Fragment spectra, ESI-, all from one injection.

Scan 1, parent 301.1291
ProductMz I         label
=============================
57.035    20        C3H5O-
59.014    100       C2H3O2-
87.009    39        C3H3O3-
99.046    23        C5H7O2-
What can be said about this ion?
Best ion formula, uncertain: C14H21O7-. The spectrum may be mixed. RT 15.0 min. Energy setting: 30.

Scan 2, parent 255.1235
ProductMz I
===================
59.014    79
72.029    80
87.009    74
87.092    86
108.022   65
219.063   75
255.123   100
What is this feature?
Best ion formula, uncertain: C13H19O5-. The spectrum may be mixed. RT 15.0 min. Energy setting: 30.

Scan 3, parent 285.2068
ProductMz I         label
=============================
59.014    56        C2H3O2-
264.846   18
267.196   21        C16H27O3- (loss of H2O)
285.208   100       C16H29O4- (precursor)
What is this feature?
C16H29O4-; most likely C16H30O4 as [M-H]-. No structure assigned. The spectrum may be mixed. RT 15.0 min. Energy setting: 30.

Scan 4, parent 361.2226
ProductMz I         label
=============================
59.014    100       C2H3O2-
301.167   32
301.741   18
323.814   24
Annotation?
Best ion formula, uncertain: C18H33O7-. The spectrum may be mixed. RT 15.0 min. Energy setting: 30.

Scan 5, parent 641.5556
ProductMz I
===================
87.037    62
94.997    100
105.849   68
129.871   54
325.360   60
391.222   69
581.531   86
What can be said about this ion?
Best ion formula, uncertain: C38H74NO6-. What was isolated is the M+1 isotope of that ion. The spectrum may be mixed. RT 15.0 min. Energy setting: 30.

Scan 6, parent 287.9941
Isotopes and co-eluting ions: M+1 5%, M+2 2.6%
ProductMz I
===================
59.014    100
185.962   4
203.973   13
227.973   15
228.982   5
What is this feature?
Ranked ion formulas (unconfirmed): C8H8N3O5P2- (score 0.53, explains 100%). Top candidate: [M-H]- of C8H9N3O5P2. Assuming C8H8N3O5P2-: fragments: 227.973 C6H4N3O3P2-, 203.973 C4H4N3O3P2-, 59.014 C2H3O2-. Losses from the precursor: C2H4O2 to 227.973. RT 15.0 min. Energy setting: 30.

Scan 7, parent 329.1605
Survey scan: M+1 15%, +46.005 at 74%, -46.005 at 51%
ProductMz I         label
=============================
59.010    18
59.014    100       C2H3O2-
143.071   33        C7H11O3-
249.835   17
329.161   65        C16H25O7- (precursor)
What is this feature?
Best ion formula, uncertain: C16H25O7-. A better scan would help confirm this. RT 15.1 min. Energy setting: 30.

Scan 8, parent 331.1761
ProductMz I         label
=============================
59.014    100       C2H3O2-
94.905    9
141.068   8
207.848   9
271.119   15        C13H19O6- (loss of C3H8O)
331.177   20        C16H27O7- (precursor)
Identity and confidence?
Best ion formula, uncertain: C16H27O7-. The spectrum may be mixed. RT 15.1 min. Energy setting: 30.

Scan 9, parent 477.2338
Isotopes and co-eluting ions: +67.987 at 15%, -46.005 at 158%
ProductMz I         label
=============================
57.034    26        C3H5O-
59.014    100       C2H3O2-
94.959    27
97.066    39        C6H9O-
113.061   36        C6H9O2-
300.945   21
What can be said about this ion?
Best ion formula, uncertain: C22H37O11-. RT 15.1 min. Energy setting: 30.

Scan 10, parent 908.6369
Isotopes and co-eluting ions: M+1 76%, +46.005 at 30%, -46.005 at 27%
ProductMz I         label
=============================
303.232   100       C20H31O2-
323.296   43        C21H39O2-
325.310   20
343.210   20
What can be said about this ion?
Best ion formula, uncertain: C51H91NO10P-. Likely class: Glycerophospholipids. RT 15.1 min. Energy setting: 30.

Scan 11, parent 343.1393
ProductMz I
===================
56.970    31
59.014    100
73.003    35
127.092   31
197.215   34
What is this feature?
The ion is C16H23O8-. A better scan would help confirm this. The spectrum may be mixed. RT 15.1 min. Energy setting: 30.

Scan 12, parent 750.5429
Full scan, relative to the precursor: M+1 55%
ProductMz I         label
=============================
121.030   26        C7H5O2-
303.233   100       C20H31O2-
304.235   11
370.085   10
464.306   12        C27H45O4P-•
Annotation?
C43H77NO7P-; most likely C43H78NO7P as [M-H]-. No structure assigned. Likely class: Glycerophospholipids. RT 15.1 min. Energy setting: 30.

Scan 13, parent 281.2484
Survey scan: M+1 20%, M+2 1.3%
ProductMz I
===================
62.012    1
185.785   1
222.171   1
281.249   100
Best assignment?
The ion is C18H33O2-. Possibly formed in the source. RT 15.1 min. Energy setting: 30.

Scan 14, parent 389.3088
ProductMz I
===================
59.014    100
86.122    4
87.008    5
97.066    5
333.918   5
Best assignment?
Ranked ion formulas (unconfirmed): C22H45O3S- (score 0.34, explains 65%). The spectrum may be mixed. RT 15.1 min. Energy setting: 30.

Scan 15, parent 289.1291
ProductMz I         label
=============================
58.006    10
59.014    100       C2H3O2-
60.017    10
85.951    7
97.065    8         C6H9O-
186.964   8
204.973   9
228.977   12
What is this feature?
The ion is C13H21O7-. A better scan would help confirm this. The spectrum may be mixed. RT 15.1 min. Energy setting: 30.

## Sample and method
Organism: Caenorhabditis elegans
Mass spectrometer: Thermo Orbitrap ID-X Tribrid
Preparation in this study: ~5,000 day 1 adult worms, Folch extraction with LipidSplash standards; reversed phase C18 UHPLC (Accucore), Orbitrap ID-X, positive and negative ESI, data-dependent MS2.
Time: day 1 adult
Material: whole worms (day 1 adults)
Method: negative mode lipidomics, C18
Genotype: wild type
Medium: NGM plates with OP50, 51 mM NaCl
Project: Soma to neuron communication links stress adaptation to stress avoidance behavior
